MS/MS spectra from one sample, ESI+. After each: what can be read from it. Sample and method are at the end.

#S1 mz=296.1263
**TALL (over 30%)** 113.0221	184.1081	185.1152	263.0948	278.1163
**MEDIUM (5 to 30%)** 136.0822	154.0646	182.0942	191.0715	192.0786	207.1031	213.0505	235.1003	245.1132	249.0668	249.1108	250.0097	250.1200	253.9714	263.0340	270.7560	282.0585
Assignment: C18H18NO3+; most likely C18H17NO3 as [M+H]+. No structure assigned. RT 5.7 min.

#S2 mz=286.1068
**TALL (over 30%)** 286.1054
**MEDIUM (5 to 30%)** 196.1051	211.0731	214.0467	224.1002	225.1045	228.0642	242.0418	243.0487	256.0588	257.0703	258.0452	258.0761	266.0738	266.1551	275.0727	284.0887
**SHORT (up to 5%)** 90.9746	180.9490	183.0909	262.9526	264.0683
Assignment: Best ion formula, uncertain: C16H16NO4+. RT 5.7 min.

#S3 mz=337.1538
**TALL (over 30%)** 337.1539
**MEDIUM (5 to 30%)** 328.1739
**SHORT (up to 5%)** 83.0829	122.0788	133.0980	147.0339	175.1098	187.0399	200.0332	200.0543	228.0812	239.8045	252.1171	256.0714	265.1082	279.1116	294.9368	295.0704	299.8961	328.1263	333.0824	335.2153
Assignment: Best ion formula, uncertain: C20H21N2O3+. Another ion of the same compound would help confirm this. RT 5.7 min.

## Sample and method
Organism or sample type: Citrus sinensis
Instrument: maXis 4G
Preparation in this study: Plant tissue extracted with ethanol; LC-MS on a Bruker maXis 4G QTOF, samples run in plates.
Strain: Parson Brown
Genotype: rootstock: Sour Orange
Health: Sick
Hlb disease rating: 3
Material: Roots
Study: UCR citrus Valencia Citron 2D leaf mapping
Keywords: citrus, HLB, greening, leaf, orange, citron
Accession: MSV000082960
